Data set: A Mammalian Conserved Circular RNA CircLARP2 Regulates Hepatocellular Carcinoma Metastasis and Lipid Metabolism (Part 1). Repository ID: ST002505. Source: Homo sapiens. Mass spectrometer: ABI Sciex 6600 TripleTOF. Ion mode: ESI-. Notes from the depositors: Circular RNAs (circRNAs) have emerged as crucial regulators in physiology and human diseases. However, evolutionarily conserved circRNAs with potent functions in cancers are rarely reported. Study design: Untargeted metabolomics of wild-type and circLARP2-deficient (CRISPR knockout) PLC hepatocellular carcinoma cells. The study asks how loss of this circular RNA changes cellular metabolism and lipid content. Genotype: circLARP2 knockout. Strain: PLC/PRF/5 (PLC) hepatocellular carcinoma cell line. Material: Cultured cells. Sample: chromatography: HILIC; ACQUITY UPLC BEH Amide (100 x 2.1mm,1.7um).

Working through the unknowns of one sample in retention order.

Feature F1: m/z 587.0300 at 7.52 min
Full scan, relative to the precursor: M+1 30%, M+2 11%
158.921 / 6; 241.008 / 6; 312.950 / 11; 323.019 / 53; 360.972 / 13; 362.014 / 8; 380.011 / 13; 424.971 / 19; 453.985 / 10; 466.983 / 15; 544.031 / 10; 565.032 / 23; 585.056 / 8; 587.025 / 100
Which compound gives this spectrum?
Likely Uridine diphosphate glucose, O=c1nc(O)ccn1C1OC(COP(=O)(O)OP(=O)(O)OC2OC(CO)C(O)C(O)C2O)C(O)C1O or a close isomer (C15H24N2O17P2, [M+Na-2H]-). This ion alone may not settle the call. Confidence 0.83.

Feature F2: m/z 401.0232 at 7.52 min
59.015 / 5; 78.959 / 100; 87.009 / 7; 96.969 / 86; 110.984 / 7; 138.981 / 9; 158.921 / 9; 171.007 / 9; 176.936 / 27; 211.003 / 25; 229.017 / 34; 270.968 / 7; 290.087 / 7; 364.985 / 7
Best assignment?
Reads as inorganic or metal-containing ion. Confidence 0.80.

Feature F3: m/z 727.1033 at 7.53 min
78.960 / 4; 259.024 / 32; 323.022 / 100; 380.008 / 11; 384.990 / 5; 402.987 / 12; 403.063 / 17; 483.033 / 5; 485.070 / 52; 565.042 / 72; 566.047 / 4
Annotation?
[M-H]- of C21H34N2O22P2; a weak lead is O=c1ccn(C2OC(COP(=O)(O)OP(=O)(O)OC3OC(CO)C(OC4OC(CO)C(O)C(O)C4O)C(O)C3O)C(O)C2O)c(=O)[nH]1 or something close to it. Confidence 0.52.
Chance of each structure for C21H34N2O22P2 [M-H]-: O=c1ccn(C2OC(COP(=O)(O)OP(=O)(O)OC3OC(CO)C(OC4OC(CO)C(O)C(O)C4O)C(O)C3O)C(O)C2O)c(=O)[nH]1, p=18%; O=c1nc(OC2OC(CO)C(O)C(O)C2O)ccn1C1OC(COP(=O)(O)OP(=O)(O)OC2OC(CO)C(O)C(O)C2O)C(O)C1O (in silico), p=4%; O=c1ccn(C2OC(COP(=O)(OC3OC(CO)C(O)C(O)C3O)OP(=O)(O)OC3OC(CO)C(O)C(O)C3O)C(O)C2O)c(=O)[nH]1 (in silico), p=3%; something else, p=75%

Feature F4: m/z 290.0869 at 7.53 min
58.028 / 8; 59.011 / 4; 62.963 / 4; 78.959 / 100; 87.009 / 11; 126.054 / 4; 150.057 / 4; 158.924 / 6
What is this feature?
Tentative composition C11H16NO8-. Some main peaks are unassigned, so the spectrum may be mixed.

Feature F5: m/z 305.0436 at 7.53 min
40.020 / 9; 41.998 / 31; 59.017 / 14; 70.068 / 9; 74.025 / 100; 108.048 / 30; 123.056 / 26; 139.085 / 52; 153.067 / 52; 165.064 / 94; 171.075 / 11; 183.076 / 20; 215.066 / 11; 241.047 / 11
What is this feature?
Tentative composition C10H13N2O7S-. Confidence 0.63.
Assigned peaks: m/z 215.066 C8H11N2O5-; m/z 183.076 C8H11N2O3-; m/z 153.067 C7H9N2O2-; m/z 123.056 C6H7N2O-; m/z 74.025 C2H4NO2-; m/z 41.998 CNO-; m/z 40.020 C2H2N-

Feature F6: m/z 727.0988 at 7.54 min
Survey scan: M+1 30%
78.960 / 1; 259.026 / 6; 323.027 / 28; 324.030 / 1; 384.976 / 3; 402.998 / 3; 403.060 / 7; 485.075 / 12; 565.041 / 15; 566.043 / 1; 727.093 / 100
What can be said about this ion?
[M-H]- of C21H34N2O22P2; a weak lead is O=c1ccn(C2OC(COP(=O)(O)OP(=O)(O)OC3OC(CO)C(OC4OC(CO)C(O)C(O)C4O)C(O)C3O)C(O)C2O)c(=O)[nH]1 or something close to it. Confidence 0.52.
Chance of each structure for C21H34N2O22P2 [M-H]-: O=c1ccn(C2OC(COP(=O)(O)OP(=O)(O)OC3OC(CO)C(OC4OC(CO)C(O)C(O)C4O)C(O)C3O)C(O)C2O)c(=O)[nH]1, p=18%; O=c1nc(OC2OC(CO)C(O)C(O)C2O)ccn1C1OC(COP(=O)(O)OP(=O)(O)OC2OC(CO)C(O)C(O)C2O)C(O)C1O (in silico), p=4%; O=c1ccn(C2OC(COP(=O)(OC3OC(CO)C(O)C(O)C3O)OP(=O)(O)OC3OC(CO)C(O)C(O)C3O)C(O)C2O)c(=O)[nH]1 (in silico), p=3%; something else, p=75%

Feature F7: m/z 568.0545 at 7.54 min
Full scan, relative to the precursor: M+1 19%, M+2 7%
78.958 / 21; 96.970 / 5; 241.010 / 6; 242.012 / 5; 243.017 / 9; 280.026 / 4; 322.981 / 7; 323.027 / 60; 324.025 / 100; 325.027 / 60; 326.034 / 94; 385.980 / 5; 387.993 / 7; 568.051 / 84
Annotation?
Ranked ion formulas (unconfirmed): C15H23NO20P- (98% of fragment height).

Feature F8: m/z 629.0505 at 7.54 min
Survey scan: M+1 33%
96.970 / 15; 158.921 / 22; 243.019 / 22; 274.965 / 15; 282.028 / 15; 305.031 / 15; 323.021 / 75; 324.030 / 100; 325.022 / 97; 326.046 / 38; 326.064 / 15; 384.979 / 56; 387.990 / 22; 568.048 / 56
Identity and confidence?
Ion C18H23N4O17P2-, likely [M-H]- of C18H24N4O17P2; structure open. Confidence 0.77.
Chance of each structure for C18H24N4O17P2 [M-H]-: O=c1ccn(C2OC(COP(=O)(O)OP(=O)(O)OCC3OC(n4ccc(=O)[nH]c4=O)C(O)C3O)C(O)C2O)c(=O)[nH]1, p=44%; O=c1ccn(C2OC(COP(=O)(O)OC3C(COP(=O)(O)O)OC(n4ccc(=O)[nH]c4=O)C3O)C(O)C2O)c(=O)[nH]1, p=6%; O=c1ccn(C2OC(COP(=O)(O)OP(=O)(O)C(O)C3OC(n4ccc(=O)[nH]c4=O)C(O)C3O)C(O)C2O)c(=O)[nH]1, p=5%; O=c1ccn(C2OC(COP(=O)(O)OC3C(OP(=O)(O)O)C(CO)OC3n3ccc(=O)[nH]c3=O)C(O)C2O)c(=O)[nH]1, p=3%; something else, p=42%
Assigned peaks: m/z 96.970 H2O4P-

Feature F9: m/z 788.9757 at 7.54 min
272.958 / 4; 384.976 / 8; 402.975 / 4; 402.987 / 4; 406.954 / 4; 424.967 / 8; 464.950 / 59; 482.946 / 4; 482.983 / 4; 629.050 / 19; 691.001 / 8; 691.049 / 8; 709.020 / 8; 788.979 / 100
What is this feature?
Losses from the precursor: SO3 to 709.020, H3PO4 to 691.001.

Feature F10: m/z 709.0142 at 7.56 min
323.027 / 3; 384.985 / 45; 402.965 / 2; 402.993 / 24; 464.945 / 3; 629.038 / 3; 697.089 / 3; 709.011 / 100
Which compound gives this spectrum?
Ion C18H24N4O20P3-, likely [M-H]- of C18H25N4O20P3; structure open. Likely class: Pyrimidine nucleotides. Confidence 0.80.
Chance of each structure for C18H25N4O20P3 [M-H]-: O=c1ccn(C2OC(COP(=O)(O)OP(=O)(O)OP(=O)(O)OCC3OC(n4ccc(=O)[nH]c4=O)C(O)C3O)C(O)C2O)c(=O)[nH]1, p=28%; O=c1ccn(C2OC(COP(=O)(O)OC3C(COP(=O)(O)O)OC(n4ccc(=O)[nH]c4=O)C3O)C(OP(=O)(O)O)C2O)c(=O)[nH]1, p=15%; O=c1ccn(C2OC(COP(=O)(OCC3OC(n4ccc(=O)[nH]c4=O)C(O)C3O)OP(=O)(O)OP(=O)(O)O)C(O)C2O)c(=O)[nH]1, p=10%; O=c1ccn(C2OC(COP(=O)(O)OC3C(CO)OC(n4ccc(=O)[nH]c4=O)C3OP(=O)(O)OP(=O)(O)O)C(O)C2O)c(=O)[nH]1, p=6%; O=c1ccn(C2OC(COP(=O)(O)OP(=O)(O)OC3C(COP(=O)(O)O)OC(n4ccc(=O)[nH]c4=O)C3O)C(O)C2O)c(=O)[nH]1 (in silico), p=4%; something else, p=37%

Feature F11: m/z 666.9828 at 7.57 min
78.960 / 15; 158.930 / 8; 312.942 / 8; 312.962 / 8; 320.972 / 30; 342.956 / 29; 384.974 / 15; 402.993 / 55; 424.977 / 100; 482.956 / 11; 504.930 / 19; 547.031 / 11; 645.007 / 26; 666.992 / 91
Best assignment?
Reads as inorganic or metal-containing ion. Confidence 0.65.

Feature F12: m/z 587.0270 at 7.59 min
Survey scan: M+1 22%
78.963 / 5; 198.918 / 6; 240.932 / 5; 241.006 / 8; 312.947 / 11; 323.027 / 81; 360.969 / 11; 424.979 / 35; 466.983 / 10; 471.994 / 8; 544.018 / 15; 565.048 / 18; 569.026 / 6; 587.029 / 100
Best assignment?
Ion formula C15H22N2NaO17P2-; adduct and structure open. This ion alone may not settle the call.

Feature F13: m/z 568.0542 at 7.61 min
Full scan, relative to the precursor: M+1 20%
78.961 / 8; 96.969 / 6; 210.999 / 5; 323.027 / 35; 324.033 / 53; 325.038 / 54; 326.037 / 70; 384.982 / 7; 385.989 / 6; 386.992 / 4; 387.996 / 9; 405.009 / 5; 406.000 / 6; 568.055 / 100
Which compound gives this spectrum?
Ranked ion formulas (unconfirmed): C15H23NO20P- (93% of fragment height).

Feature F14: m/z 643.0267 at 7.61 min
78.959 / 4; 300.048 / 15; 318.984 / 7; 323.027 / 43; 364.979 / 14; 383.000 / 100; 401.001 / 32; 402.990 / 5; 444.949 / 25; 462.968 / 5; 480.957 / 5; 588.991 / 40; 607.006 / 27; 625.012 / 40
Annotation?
Losses from the precursor: H2O to 625.012, 2 H2O to 607.006, 3 H2O to 588.991.

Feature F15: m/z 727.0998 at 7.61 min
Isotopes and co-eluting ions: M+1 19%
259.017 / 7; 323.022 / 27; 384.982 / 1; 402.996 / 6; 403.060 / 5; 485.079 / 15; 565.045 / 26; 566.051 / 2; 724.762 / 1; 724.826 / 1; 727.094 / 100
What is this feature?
[M-H]- of C21H34N2O22P2; a weak lead is O=c1ccn(C2OC(COP(=O)(O)OP(=O)(O)OC3OC(CO)C(OC4OC(CO)C(O)C(O)C4O)C(O)C3O)C(O)C2O)c(=O)[nH]1 or something close to it. Confidence 0.52.
Chance of each structure for C21H34N2O22P2 [M-H]-: O=c1ccn(C2OC(COP(=O)(O)OP(=O)(O)OC3OC(CO)C(OC4OC(CO)C(O)C(O)C4O)C(O)C3O)C(O)C2O)c(=O)[nH]1, p=18%; O=c1nc(OC2OC(CO)C(O)C(O)C2O)ccn1C1OC(COP(=O)(O)OP(=O)(O)OC2OC(CO)C(O)C(O)C2O)C(O)C1O (in silico), p=4%; O=c1ccn(C2OC(COP(=O)(OC3OC(CO)C(O)C(O)C3O)OP(=O)(O)OC3OC(CO)C(O)C(O)C3O)C(O)C2O)c(=O)[nH]1 (in silico), p=3%; something else, p=75%
Assigned peaks: m/z 727.094 C21H33N2O22P2- (precursor); m/z 565.045 C15H23N2O17P2-

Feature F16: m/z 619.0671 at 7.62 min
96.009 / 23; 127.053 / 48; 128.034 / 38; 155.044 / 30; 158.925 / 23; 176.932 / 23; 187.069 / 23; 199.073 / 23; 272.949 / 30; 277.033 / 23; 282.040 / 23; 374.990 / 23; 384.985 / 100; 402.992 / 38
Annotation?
Low-mass fragments fit 96.009 C4H2NO2-.

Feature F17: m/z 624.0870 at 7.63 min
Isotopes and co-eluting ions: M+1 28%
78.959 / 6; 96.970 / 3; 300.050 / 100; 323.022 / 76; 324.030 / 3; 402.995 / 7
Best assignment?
Ranked ion formulas (unconfirmed): C17H28N3O18P2- (94% of fragment height).

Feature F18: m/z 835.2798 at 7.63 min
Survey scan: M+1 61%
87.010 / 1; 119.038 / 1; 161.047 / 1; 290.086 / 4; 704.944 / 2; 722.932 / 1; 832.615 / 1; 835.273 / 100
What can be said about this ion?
Tentative composition C31H51N2O24-. Confidence 0.63.
Chance of each structure for C31H52N2O24 [M-H]-: alpha-Neup5Ac-(2->3)-Galp-(1->4)-GlcpNAc-(1->2)-Manp, CC(=O)NC1C(OC2C(O)OC(CO)C(O)C2O)OC(CO)C(OC2OC(CO)C(O)C(OC3(C(=O)O)CC(O)C(NC(C)=O)C(C(O)C(O)CO)O3)C2O)C1O, p=14%; beta-GalpNAc-(1->4)-[alpha-Neup5Ac-(2->3)]-Galp-(1->4)-Glcp, CC(=O)NC1C(OC2C(CO)OC(OC3C(CO)OC(O)C(O)C3O)C(O)C2OC2(C(=O)O)CC(O)C(NC(C)=O)C(C(O)C(O)CO)O2)OC(CO)C(O)C1O, p=6%; CC(=O)NC1C(OC2C(O)OC(CO)C(O)C2O)OC(CO)C(OC2OC(CO)C(O)C(O)C2OC2(C(=O)O)CC(O)C(NC(C)=O)C(C(O)C(O)CO)O2)C1O, p=4%; CC(=O)NC1C(OC2C(CO)OC(OC3C(O)C(O)OC(CO)C3O)C(O)C2O)OC(COC2(C(=O)O)CC(O)C(NC(C)=O)C(C(O)C(O)CO)O2)C(O)C1O, p=3%; CC(=O)NC1C(OC2C(O)C(COC3(C(=O)O)CC(O)C(NC(C)=O)C(C(O)C(O)CO)O3)OC(OC3C(CO)OC(O)C(O)C3O)C2O)OC(CO)C(O)C1O, p=3%; something else, p=70%
Assigned peaks: m/z 835.273 C31H51N2O24- (precursor); m/z 290.086 C11H16NO8-

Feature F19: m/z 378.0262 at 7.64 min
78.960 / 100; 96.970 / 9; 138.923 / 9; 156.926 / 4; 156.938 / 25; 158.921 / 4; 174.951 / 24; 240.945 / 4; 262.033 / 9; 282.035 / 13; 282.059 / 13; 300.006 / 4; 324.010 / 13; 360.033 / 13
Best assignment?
Reads as inorganic or metal-containing ion. Confidence 0.80.

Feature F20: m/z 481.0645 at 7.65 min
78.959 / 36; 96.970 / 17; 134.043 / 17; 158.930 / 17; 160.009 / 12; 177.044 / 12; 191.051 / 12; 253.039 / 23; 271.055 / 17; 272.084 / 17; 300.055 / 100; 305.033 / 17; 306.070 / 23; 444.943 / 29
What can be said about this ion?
Losses from the precursor: C6H8O6 to 305.033.

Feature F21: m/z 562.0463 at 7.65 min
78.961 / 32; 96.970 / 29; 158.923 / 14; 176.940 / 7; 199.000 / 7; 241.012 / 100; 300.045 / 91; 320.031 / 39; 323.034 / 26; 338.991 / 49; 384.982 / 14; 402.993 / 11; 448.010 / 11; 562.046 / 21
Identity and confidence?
Tentative composition C15H22N3O16P2-. This ion alone may not settle the call. Confidence 0.54.
Assigned peaks: m/z 562.046 C15H22N3O16P2- (precursor); m/z 96.970 H2O4P-

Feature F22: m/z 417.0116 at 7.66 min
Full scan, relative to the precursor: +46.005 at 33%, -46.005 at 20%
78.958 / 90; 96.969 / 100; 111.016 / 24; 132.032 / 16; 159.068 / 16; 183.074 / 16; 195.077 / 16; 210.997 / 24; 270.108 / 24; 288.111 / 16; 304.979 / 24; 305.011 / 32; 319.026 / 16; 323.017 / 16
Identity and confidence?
Ion formula C10H15N2O12P2-; adduct and structure open. This scan alone may not settle the call. Confidence 0.93.
Assigned peaks: m/z 195.077 C9H11N2O3-; m/z 96.969 H2O4P-; m/z 78.958 O3P-

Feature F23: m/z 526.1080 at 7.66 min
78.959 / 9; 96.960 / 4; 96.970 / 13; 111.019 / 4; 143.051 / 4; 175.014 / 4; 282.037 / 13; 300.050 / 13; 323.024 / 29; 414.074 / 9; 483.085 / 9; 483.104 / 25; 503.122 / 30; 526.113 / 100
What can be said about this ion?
Tentative composition C18H21N7O10P-. This ion alone may not settle the call. Confidence 0.61.
Assigned peaks: m/z 526.113 C18H21N7O10P- (precursor); m/z 483.104 C17H20N6O9P-; m/z 143.051 C10H7O-; m/z 111.019 C4H3N2O2-; m/z 96.970 H2O4P-; m/z 78.959 O3P-

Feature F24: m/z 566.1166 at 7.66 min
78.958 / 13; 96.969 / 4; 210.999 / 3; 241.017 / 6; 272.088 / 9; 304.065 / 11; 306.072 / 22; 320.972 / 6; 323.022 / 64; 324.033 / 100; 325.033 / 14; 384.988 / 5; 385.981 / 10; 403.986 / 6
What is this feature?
Ranked ion formulas (unconfirmed): C16H30N3O15P2- (100% of fragment height). The spectrum may be mixed.

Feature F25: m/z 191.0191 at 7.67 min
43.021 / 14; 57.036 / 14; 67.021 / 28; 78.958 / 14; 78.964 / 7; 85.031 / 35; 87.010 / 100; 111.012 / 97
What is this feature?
Ion formula C6H7O7-; adduct and structure open. This scan alone may not settle the call. Some main peaks are unassigned, so the spectrum may be mixed.

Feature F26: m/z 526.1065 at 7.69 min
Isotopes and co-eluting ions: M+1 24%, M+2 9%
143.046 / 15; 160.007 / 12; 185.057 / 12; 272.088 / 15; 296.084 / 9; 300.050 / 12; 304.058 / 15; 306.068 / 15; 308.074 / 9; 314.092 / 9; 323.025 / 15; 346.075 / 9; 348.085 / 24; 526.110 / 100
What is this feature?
Tentative composition C18H21N7O10P-. This ion alone may not settle the call. Confidence 0.64.
Assigned peaks: m/z 526.110 C18H21N7O10P- (precursor); m/z 143.046 C5H7N2O3-

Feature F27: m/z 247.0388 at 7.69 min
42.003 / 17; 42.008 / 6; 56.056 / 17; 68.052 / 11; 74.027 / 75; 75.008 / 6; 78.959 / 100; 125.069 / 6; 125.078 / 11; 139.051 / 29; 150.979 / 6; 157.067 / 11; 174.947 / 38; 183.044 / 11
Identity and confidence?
Ion formula C8H11N2O5S-; adduct and structure open. This scan alone may not settle the call. Some main peaks are unassigned, so the spectrum may be mixed.

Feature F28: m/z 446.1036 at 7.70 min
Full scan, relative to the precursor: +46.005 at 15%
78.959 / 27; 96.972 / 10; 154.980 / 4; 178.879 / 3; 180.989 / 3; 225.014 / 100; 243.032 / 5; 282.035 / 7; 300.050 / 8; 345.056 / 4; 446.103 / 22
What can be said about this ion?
Ion formula C14H25NO13P-; adduct and structure open. This scan alone may not settle the call.

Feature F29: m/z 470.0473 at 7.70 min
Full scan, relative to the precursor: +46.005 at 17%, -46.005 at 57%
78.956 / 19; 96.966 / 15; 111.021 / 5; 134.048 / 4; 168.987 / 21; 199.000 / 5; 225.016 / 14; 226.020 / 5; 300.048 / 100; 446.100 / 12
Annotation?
Tentative composition C12H18N5O11P2-. This ion alone may not settle the call.
